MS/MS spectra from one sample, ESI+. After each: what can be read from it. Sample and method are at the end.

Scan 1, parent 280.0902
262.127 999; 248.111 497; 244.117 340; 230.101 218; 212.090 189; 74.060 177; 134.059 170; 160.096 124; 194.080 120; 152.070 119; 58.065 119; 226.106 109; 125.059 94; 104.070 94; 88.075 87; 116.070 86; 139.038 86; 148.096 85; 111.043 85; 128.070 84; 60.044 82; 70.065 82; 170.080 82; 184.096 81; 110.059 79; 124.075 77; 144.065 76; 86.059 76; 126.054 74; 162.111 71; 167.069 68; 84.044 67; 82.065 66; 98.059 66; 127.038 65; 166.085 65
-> Ion formula C8H20NNaO6P+; adduct and structure open. A better scan would help confirm this. RT 0.7 min.

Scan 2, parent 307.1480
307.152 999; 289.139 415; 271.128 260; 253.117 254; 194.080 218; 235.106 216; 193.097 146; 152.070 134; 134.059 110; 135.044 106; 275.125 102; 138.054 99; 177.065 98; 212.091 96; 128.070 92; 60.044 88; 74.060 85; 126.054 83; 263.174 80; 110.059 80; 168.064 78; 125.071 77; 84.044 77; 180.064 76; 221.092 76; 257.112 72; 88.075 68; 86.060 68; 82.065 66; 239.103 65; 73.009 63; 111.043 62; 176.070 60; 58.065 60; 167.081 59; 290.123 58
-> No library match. Formula: undetermined. Losses from the precursor: NH3 to 290.123, 2 H2O to 271.128, 3 H2O to 253.117. Small ions: 167.081 C8H11N2O2+, 152.070 C8H10NO2+, 138.054 C7H8NO2+, 128.070 C6H10NO2+, 126.054 C6H8NO2+, 111.043 C6H7O2+, 110.059 C6H8NO+, 88.075 C4H10NO+, 86.060 C4H8NO+, 84.044 C4H6NO+, 82.065 C5H8N+, 74.060 C3H8NO+, 60.044 C2H6NO+, 58.065 C3H8N+. Possible markers: 84.044 (glutamate or glutamine fragment). RT 0.7 min.

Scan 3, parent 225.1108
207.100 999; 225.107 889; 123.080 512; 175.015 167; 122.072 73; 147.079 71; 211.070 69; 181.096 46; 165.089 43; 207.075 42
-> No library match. Candidate ion formulas, none certain: C12H17O4+ (57% of fragment height). Top candidate: [M+H]+ of C12H16O4. If C12H17O4+: fragment formulas: 207.100 C12H15O3+, 165.089 C10H13O2+, 147.079 C10H11O+, 123.080 C8H11O+. Losses from the precursor: H2O to 207.100. RT 1.3 min.

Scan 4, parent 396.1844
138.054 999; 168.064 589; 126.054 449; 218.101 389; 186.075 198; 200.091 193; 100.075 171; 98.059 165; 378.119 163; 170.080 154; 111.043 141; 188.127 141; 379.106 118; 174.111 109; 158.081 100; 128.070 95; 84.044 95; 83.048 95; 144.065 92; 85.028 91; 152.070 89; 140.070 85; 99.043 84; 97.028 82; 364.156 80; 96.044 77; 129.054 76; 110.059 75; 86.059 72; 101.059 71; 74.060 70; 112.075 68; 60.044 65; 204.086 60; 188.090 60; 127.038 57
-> [M+H]+ of C16H29NO10; a weak lead is COC1OC(C)C(OC2OC(CO)C(O)C(OC)C2NC(C)=O)C(O)C1O or something close to it. RT 1.5 min.
Peaks: 218.101 = C9H16NO5+; 204.086 = C8H14NO5+; 200.091 = C9H14NO4+; 188.127 = C9H18NO3+; 188.090 = C8H14NO4+; 186.075 = C8H12NO4+; 174.111 = C8H16NO3+; 170.080 = C8H12NO3+; 168.064 = C8H10NO3+; 158.081 = C7H12NO3+; 152.070 = C8H10NO2+; 144.065 = C6H10NO3+; 140.070 = C7H10NO2+; 138.054 = C7H8NO2+; 129.054 = C6H9O3+; 128.070 = C6H10NO2+; 127.038 = C6H7O3+; 126.054 = C6H8NO2+; 112.075 = C6H10NO+; 111.043 = C6H7O2+; 110.059 = C6H8NO+; 101.059 = C5H9O2+; 100.075 = C5H10NO+; 99.043 = C5H7O2+; 98.059 = C5H8NO+; 97.028 = C5H5O2+; 96.044 = C5H6NO+; 86.059 = C4H8NO+; 85.028 = C4H5O2+; 84.044 = C4H6NO+; 83.048 = C5H7O+; 74.060 = C3H8NO+; 60.044 = C2H6NO+

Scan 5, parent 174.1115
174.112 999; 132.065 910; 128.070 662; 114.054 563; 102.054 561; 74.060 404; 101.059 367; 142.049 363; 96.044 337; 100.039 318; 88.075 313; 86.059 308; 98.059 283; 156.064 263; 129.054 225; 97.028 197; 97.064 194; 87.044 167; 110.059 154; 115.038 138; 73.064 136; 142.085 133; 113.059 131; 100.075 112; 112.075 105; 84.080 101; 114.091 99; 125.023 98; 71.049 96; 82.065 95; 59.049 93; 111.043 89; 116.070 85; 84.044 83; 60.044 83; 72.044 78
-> Ion C8H16NO3+, likely [M+H]+ of C8H15NO3; structure open. RT 1.5 min.
Peaks: 174.112 = C8H16NO3+ precursor; 142.085 = C7H12NO2+ (CH4O lost); 132.065 = C5H10NO3+ (C3H6 lost); 129.054 = C6H9O3+ (C2H7N lost); 128.070 = C6H10NO2+ (C2H6O lost); 116.070 = C5H10NO2+ (C3H6O lost); 115.038 = C5H7O3+ (C3H9N lost); 114.091 = C6H12NO+ (C2H4O2 lost); 114.054 = C5H8NO2+ (C3H8O lost); 113.059 = C6H9O2+ (C2H7NO lost); 112.075 = C6H10NO+ (C2H6O2 lost); 111.043 = C6H7O2+ (C2H9NO lost); 110.059 = C6H8NO+ (C2H8O2 lost); 102.054 = C4H8NO2+ (C4H8O lost); 101.059 = C5H9O2+ (C3H7NO lost); 100.075 = C5H10NO+ (C3H6O2 lost); 100.039 = C4H6NO2+ (C4H10O lost); 98.059 = C5H8NO+ (C3H8O2 lost); 97.064 = C6H9O+ (C2H7NO2 lost); 97.028 = C5H5O2+ (C3H11NO lost); 96.044 = C5H6NO+ (C3H10O2 lost); 88.075 = C4H10NO+ (C4H6O2 lost); 87.044 = C4H7O2+ (C4H9NO lost); 86.059 = C4H8NO+ (C4H8O2 lost); 84.080 = C5H10N+ (C3H6O3 lost); 84.044 = C4H6NO+ (C4H10O2 lost); 82.065 = C5H8N+ (C3H8O3 lost); 74.060 = C3H8NO+; 73.064 = C4H9O+; 72.044 = C3H6NO+; 71.049 = C4H7O+; 60.044 = C2H6NO+; 59.049 = C3H7O+

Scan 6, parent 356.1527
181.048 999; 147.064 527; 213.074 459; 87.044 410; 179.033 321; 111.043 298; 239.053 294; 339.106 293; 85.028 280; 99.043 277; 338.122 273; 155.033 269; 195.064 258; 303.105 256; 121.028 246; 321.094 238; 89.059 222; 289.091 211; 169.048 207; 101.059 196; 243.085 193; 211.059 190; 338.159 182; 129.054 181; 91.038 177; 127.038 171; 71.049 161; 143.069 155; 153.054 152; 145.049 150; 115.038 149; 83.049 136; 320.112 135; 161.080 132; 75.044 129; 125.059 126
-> Ion C13H26NO10+, likely [M+NH4]+ of C13H22O10; structure open. RT 2.6 min.
Peaks: 303.105 = C13H19O8+ (2 H2O + NH3 lost); 289.091 = C12H17O8+ (CH9NO2 lost); 243.085 = C11H15O6+; 239.053 = C11H11O6+; 213.074 = C10H13O5+; 211.059 = C10H11O5+; 195.064 = C10H11O4+; 181.048 = C9H9O4+; 179.033 = C9H7O4+; 169.048 = C8H9O4+; 161.080 = C7H13O4+; 155.033 = C7H7O4+; 153.054 = C8H9O3+; 147.064 = C6H11O4+; 145.049 = C6H9O4+; 143.069 = C7H11O3+; 129.054 = C6H9O3+; 127.038 = C6H7O3+; 125.059 = C7H9O2+; 121.028 = C7H5O2+; 115.038 = C5H7O3+; 111.043 = C6H7O2+; 101.059 = C5H9O2+; 99.043 = C5H7O2+; 91.038 = C3H7O3+; 89.059 = C4H9O2+; 87.044 = C4H7O2+; 85.028 = C4H5O2+; 83.049 = C5H7O+; 75.044 = C3H7O2+; 71.049 = C4H7O+

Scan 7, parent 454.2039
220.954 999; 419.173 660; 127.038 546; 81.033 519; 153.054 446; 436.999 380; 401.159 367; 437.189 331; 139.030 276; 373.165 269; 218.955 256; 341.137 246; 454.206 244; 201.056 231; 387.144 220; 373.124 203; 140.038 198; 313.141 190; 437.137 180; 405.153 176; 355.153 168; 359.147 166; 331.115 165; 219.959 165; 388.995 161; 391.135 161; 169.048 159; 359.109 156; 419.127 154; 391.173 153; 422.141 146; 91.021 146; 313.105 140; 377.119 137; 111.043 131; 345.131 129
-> Best ion formula, uncertain: C22H32NO9+. This spectrum alone may not be enough to confirm it. RT 5.1 min.

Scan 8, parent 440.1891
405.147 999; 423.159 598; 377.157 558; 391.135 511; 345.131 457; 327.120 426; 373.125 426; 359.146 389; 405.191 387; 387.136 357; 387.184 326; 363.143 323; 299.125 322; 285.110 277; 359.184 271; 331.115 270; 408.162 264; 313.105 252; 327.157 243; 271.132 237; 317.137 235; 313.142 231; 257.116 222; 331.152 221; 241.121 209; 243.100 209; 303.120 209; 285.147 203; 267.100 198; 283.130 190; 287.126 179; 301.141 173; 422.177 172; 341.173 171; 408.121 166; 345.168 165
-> Ion formula C21H30NO9+; adduct and structure open. RT 5.6 min.
Peaks: 422.177 = C21H28NO8+ (H2O lost); 408.162 = C20H26NO8+ (CH4O lost); 391.135 = C20H23O8+ (CH7NO lost); 377.157 = C20H25O7+ (CH5NO2 lost); 373.125 = C20H21O7+ (CH9NO2 lost); 345.168 = C20H25O5+ (CH5NO4 lost); 345.131 = C19H21O6+ (C2H9NO3 lost); 331.152 = C19H23O5+; 331.115 = C18H19O6+; 327.157 = C20H23O4+; 327.120 = C19H19O5+; 317.137 = C18H21O5+; 313.142 = C19H21O4+; 313.105 = C18H17O5+; 303.120 = C17H19O5+; 301.141 = C18H21O4+; 299.125 = C18H19O4+; 287.126 = C17H19O4+; 285.147 = C18H21O3+; 283.130 = C18H19O3+; 271.132 = C17H19O3+; 257.116 = C16H17O3+; 243.100 = C15H15O3+; 241.121 = C16H17O2+

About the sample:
Source given for the study: environmental samples
Preparation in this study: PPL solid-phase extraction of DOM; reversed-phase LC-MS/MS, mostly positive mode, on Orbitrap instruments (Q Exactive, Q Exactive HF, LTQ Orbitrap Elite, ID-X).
Sample: material: marine dissolved organic matter, PPL extract; method: laboratory 30; extract: PPL solid-phase extraction
Data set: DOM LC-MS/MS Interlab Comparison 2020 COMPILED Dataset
